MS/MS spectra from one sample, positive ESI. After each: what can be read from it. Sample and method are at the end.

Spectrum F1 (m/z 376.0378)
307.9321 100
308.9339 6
Ion formula probably C15H17Cl3N3O2+. A better scan would help confirm this. Much of the strong signal is not assigned to this ion. Observed at 18.9 min. Collision energy 35.

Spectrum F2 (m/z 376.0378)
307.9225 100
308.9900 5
Reads as inorganic or metal-containing ion. A better scan would help confirm this. (p = 0.78). Observed at 18.9 min. Collision energy 35.

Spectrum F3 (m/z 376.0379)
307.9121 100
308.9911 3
Ion formula probably C15H17Cl3N3O2+. A better scan would help confirm this. Much of the strong signal is not assigned to this ion. Observed at 18.8 min. Collision energy 35.

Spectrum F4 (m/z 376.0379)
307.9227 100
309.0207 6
Reads as inorganic or metal-containing ion. A better scan would help confirm this. (p = 0.78). Observed at 19.0 min. Collision energy 35.

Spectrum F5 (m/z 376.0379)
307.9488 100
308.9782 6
Ion formula probably C15H17Cl3N3O2+. A better scan would help confirm this. Much of the strong signal is not assigned to this ion. Observed at 18.6 min. Collision energy 35.

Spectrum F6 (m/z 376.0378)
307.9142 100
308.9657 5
Ion formula probably C15H17Cl3N3O2+. A better scan would help confirm this. Much of the strong signal is not assigned to this ion. Observed at 18.8 min. Collision energy 35.

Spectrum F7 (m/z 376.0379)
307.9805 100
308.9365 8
Reads as inorganic or metal-containing ion. A better scan would help confirm this. (p = 0.78). Observed at 19.0 min. Collision energy 35.

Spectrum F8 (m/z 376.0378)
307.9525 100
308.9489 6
Ion formula probably C15H17Cl3N3O2+. A better scan would help confirm this. Much of the strong signal is not assigned to this ion. Observed at 18.7 min. Collision energy 35.

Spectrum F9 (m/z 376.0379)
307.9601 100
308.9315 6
Ion formula probably C15H17Cl3N3O2+. A better scan would help confirm this. Much of the strong signal is not assigned to this ion. Observed at 18.9 min. Collision energy 35.

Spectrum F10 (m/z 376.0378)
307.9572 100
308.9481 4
Ion formula probably C15H17Cl3N3O2+. A better scan would help confirm this. Much of the strong signal is not assigned to this ion. Observed at 18.9 min. Collision energy 35.

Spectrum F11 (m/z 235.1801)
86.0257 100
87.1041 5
Ion formula probably C14H23N2O+. Much of the strong signal is not assigned to this ion. Observed at 18.7 min. Collision energy 35.

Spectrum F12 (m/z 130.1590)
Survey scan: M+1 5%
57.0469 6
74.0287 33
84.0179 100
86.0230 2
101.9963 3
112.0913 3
Ion formula probably C8H20N+. Much of the strong signal is not assigned to this ion. Observed at 19.0 min. Collision energy 35.

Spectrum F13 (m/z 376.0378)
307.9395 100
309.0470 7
Ion formula probably C15H17Cl3N3O2+. A better scan would help confirm this. Much of the strong signal is not assigned to this ion. Observed at 18.7 min. Collision energy 35.

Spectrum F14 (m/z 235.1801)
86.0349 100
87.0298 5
Ion formula probably C14H23N2O+. Much of the strong signal is not assigned to this ion. Observed at 19.0 min. Collision energy 35.

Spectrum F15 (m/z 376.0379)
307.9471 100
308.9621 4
Ion formula probably C15H17Cl3N3O2+. A better scan would help confirm this. Much of the strong signal is not assigned to this ion. Observed at 18.8 min. Collision energy 35.

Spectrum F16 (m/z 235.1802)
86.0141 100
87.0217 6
Ion formula probably C14H23N2O+. (p = 0.67). Observed at 18.8 min. Collision energy 35.

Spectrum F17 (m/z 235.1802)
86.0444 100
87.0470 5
Ion formula probably C14H23N2O+. Much of the strong signal is not assigned to this ion. Observed at 18.6 min. Collision energy 35.

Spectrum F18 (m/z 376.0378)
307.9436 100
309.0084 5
Ion formula probably C15H17Cl3N3O2+. A better scan would help confirm this. Much of the strong signal is not assigned to this ion. Observed at 18.7 min. Collision energy 35.

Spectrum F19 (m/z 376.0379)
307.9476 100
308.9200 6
Ion formula probably C15H17Cl3N3O2+. A better scan would help confirm this. Much of the strong signal is not assigned to this ion. Observed at 18.7 min. Collision energy 35.

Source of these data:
Source given for the study: Cucurbita maxima
Mass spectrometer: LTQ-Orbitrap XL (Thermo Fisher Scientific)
This injection: tissue: fruit; organism: Cucurbita maxima; treatment: raw; isolate: KDRI2022_SE67_CM0001
Data set: LC-MS analysis of boiled squash
Accession: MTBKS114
